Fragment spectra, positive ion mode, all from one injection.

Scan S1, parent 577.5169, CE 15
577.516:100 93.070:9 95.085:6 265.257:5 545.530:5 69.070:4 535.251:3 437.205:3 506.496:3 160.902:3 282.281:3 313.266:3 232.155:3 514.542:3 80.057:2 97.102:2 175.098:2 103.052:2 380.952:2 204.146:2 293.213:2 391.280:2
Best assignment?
Ion formula probably C37H69O4+. This scan alone may not settle the call. Eluted at 12.7 min.

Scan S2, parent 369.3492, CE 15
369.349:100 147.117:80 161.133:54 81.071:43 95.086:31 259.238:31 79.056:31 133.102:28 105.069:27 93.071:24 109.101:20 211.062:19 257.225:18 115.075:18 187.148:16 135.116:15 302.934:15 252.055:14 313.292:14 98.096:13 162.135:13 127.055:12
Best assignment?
Ion formula probably C27H45+. Confidence 0.54. Eluted at 12.7 min.
Fragment ions: 81.071: C6H9+; 93.071: C7H9+; 95.086: C7H11+; 105.069: C8H9+; 109.101: C8H13+; 133.102: C10H13+; 135.116: C10H15+; 147.117: C11H15+; 161.133: C12H17+; 187.148: C14H19+; 257.225: C19H29+; 259.238: C19H31+; 369.349: precursor

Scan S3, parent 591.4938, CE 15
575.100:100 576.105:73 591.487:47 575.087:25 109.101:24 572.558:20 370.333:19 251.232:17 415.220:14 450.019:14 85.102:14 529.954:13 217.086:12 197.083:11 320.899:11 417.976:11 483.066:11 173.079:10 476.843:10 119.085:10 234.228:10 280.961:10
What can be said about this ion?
No annotation. Eluted at 12.7 min.

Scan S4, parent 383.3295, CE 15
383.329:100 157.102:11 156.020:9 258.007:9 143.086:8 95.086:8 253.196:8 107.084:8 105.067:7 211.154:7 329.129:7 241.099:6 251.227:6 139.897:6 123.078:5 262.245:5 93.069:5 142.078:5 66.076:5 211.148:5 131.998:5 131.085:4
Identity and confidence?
Ion formula C27H43O+; adduct and structure open. This scan alone may not settle the call. Eluted at 12.7 min.

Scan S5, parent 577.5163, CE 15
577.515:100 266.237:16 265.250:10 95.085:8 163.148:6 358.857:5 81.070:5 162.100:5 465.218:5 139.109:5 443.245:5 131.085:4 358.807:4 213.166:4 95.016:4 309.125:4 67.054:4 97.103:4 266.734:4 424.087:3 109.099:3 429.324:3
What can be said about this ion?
Ion formula probably C37H69O4+. This scan alone may not settle the call. Eluted at 12.7 min.

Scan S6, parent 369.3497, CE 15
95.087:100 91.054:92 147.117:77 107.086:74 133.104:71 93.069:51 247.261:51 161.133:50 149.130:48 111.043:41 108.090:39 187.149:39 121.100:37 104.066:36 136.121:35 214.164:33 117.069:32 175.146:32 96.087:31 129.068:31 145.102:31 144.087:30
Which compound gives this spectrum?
Ion formula probably C27H45+. Confidence 0.82. Eluted at 12.7 min.
Fragment ions: 91.054: C7H7+; 93.069: C7H9+; 95.087: C7H11+; 107.086: C8H11+; 117.069: C9H9+; 121.100: C9H13+; 129.068: C10H9+; 145.102: C11H13+; 147.117: C11H15+; 149.130: C11H17+; 161.133: C12H17+; 175.146: C13H19+; 187.149: C14H19+

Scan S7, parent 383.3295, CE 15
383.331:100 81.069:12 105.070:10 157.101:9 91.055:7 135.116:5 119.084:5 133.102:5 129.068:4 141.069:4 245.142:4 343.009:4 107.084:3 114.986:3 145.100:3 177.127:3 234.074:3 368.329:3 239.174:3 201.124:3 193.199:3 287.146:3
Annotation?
Ion formula probably C27H43O+. Confidence 0.85. Eluted at 12.7 min.
Fragment ions: 81.069: C6H9+; 91.055: C7H7+; 105.070: C8H9+; 107.084: C8H11+; 119.084: C9H11+; 129.068: C10H9+; 133.102: C10H13+; 135.116: C10H15+; 141.069: C11H9+; 145.100: C11H13+; 157.101: C12H13+; 177.127: C12H17O+; 201.124: C14H17O+; 383.331: precursor
Possible structures (probability): alfacalcidol, C=C1C(=CC=C2CCCC3(C)C2CCC3C(C)CCCC(C)C)CC(O)CC1O as [M+H-H2O]+: 6%; 3,5-cholestadien-7-one, CC(C)CCCC(C)C1CCC2C3C(=O)C=C4C=CCCC4(C)C3CCC12C as [M+H]+: 5%; something else: 89%

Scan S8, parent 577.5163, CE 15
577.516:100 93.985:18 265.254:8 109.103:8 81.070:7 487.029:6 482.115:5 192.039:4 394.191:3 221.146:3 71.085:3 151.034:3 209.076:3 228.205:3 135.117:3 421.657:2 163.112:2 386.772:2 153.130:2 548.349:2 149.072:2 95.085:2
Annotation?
Ion formula probably C37H69O4+. This scan alone may not settle the call. Eluted at 12.7 min.

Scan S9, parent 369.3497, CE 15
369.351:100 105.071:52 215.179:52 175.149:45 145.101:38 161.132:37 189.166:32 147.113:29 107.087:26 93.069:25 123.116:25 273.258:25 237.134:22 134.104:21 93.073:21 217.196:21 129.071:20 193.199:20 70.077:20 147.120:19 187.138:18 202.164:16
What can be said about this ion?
Ion formula probably C27H45+. Eluted at 12.7 min.

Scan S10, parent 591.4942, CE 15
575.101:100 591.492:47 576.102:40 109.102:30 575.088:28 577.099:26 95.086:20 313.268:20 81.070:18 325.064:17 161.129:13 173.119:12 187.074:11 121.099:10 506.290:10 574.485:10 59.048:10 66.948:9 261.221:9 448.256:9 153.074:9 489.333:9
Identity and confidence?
Not annotated. Eluted at 12.7 min.

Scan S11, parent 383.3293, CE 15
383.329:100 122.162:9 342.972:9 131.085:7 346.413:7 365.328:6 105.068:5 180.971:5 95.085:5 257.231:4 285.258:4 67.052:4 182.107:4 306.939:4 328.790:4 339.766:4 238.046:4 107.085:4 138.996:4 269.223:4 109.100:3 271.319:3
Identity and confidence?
Ion formula C27H43O+; adduct and structure open. This scan alone may not settle the call. Eluted at 12.7 min.

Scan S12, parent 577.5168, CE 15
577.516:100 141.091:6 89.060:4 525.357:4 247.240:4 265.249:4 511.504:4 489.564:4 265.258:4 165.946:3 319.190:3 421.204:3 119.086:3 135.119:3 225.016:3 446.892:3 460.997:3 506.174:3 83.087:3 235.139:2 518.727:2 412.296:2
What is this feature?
Ion formula probably C37H69O4+. This scan alone may not settle the call. Eluted at 12.7 min.

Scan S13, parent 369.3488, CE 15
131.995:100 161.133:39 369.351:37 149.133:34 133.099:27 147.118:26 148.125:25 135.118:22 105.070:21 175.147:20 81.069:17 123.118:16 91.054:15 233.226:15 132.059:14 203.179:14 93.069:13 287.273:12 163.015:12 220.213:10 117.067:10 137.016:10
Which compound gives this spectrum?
Ion formula probably C27H45+. This scan alone may not settle the call. Confidence 0.80. Eluted at 12.7 min.
Fragment ions: 81.069: C6H9+; 91.054: C7H7+; 93.069: C7H9+; 105.070: C8H9+; 123.118: C9H15+; 133.099: C10H13+; 135.118: C10H15+; 147.118: C11H15+; 149.133: C11H17+; 161.133: C12H17+; 175.147: C13H19+; 203.179: C15H23+; 233.226: C17H29+; 287.273: C21H35+ (C6H10 lost); 369.351: precursor

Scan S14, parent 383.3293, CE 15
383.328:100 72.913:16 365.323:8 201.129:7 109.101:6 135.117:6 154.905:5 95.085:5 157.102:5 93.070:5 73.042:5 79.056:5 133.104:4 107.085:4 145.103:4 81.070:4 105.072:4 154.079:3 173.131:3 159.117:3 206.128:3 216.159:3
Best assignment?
Ion formula probably C27H43O+. Eluted at 12.7 min.

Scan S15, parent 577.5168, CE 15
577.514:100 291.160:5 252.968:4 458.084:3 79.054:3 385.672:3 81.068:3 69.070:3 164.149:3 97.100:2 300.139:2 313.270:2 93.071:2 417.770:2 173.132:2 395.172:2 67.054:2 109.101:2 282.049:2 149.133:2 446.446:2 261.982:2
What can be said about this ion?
Ion formula probably C37H69O4+. This scan alone may not settle the call. Eluted at 12.7 min.

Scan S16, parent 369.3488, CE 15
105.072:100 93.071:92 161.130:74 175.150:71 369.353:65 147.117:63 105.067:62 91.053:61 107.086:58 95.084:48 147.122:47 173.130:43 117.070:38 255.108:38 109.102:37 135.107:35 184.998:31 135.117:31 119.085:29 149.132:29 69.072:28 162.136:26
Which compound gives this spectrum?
Ion formula probably C27H45+. This scan alone may not settle the call. Confidence 0.80. Eluted at 12.7 min.
Fragment ions: 91.053: C7H7+; 93.071: C7H9+; 95.084: C7H11+; 107.086: C8H11+; 109.102: C8H13+; 117.070: C9H9+; 119.085: C9H11+; 135.117: C10H15+; 147.117: C11H15+; 149.132: C11H17+; 161.130: C12H17+; 173.130: C13H17+; 369.353: precursor

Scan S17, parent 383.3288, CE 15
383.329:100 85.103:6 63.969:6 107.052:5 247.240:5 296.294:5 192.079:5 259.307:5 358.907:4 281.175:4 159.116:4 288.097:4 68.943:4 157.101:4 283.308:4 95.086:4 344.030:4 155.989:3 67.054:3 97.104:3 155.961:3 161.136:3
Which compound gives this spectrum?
Ion formula probably C27H43O+. This scan alone may not settle the call. Eluted at 12.7 min.

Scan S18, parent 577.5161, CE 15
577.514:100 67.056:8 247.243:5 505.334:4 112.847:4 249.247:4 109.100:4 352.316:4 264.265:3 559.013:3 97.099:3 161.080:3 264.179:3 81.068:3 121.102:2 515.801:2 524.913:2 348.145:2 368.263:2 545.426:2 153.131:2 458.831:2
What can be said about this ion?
Ion formula probably C37H69O4+. This scan alone may not settle the call. Eluted at 12.7 min.

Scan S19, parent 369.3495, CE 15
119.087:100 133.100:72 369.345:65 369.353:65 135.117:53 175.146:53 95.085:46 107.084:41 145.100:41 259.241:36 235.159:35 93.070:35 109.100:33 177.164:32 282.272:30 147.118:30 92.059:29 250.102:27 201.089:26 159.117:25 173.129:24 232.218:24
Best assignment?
Ion formula probably C27H45+. This scan alone may not settle the call. Eluted at 12.8 min.

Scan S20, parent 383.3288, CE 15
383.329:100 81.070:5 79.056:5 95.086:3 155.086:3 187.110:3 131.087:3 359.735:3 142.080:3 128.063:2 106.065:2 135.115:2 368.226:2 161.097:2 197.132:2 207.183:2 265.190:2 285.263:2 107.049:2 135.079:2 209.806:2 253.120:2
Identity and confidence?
Likely formula C27H44O2 ([M+H-H2O]+, ion C27H43O+). This scan alone may not settle the call. Confidence 0.75. Eluted at 12.8 min.
Fragment ions: 81.070: C6H9+; 95.086: C7H11+; 107.049: C7H7O+; 131.087: C10H11+; 135.079: C9H11O+; 135.115: C10H15+; 155.086: C12H11+; 161.097: C11H13O+; 187.110: C13H15O+; 197.132: C15H17+; 383.329: precursor
Possible structures (probability): alfacalcidol, C=C1C(=CC=C2CCCC3(C)C2CCC3C(C)CCCC(C)C)CC(O)CC1O as [M+H-H2O]+: 35%; CC(C)CCCC(C)C1CCC2C3=CC=C4CC(O)C=CC4(C)C3CCC21C as [M+H]+: 9%; C=C1CCC(O)(O)CC1=CC=C1CCCC2(C)C1CCC2C(C)CCCC(C)C as [M+H-H2O]+: 4%; C=C1CCC(OO)CC1=CC=C1CCCC2(C)C1CCC2C(C)CCCC(C)C as [M+H-H2O]+: 4%; C=C1C=CC(O)CC1=CC=C1CCCC2(C)C1CCC2C(C)CCCC(C)C as [M+H]+ (in silico): 3%; something else: 45%

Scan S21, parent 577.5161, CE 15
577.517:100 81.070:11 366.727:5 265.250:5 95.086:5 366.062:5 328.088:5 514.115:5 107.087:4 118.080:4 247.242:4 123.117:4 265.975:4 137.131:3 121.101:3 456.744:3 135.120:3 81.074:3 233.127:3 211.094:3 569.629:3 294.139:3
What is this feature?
Ion formula C37H69O4+; adduct and structure open. This scan alone may not settle the call. Eluted at 12.8 min.

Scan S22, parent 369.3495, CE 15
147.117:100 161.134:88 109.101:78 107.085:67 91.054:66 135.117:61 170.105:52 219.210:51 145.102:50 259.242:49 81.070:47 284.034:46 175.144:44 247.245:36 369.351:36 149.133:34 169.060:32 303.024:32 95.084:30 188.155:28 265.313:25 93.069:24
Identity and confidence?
Ion formula probably C27H45+. This scan alone may not settle the call. Confidence 0.80. Eluted at 12.8 min.
Fragment ions: 81.070: C6H9+; 91.054: C7H7+; 93.069: C7H9+; 95.084: C7H11+; 107.085: C8H11+; 109.101: C8H13+; 135.117: C10H15+; 145.102: C11H13+; 147.117: C11H15+; 149.133: C11H17+; 219.210: C16H27+; 259.242: C19H31+; 369.351: precursor

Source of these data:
Acquired on: Waters SYNAPT G2-S
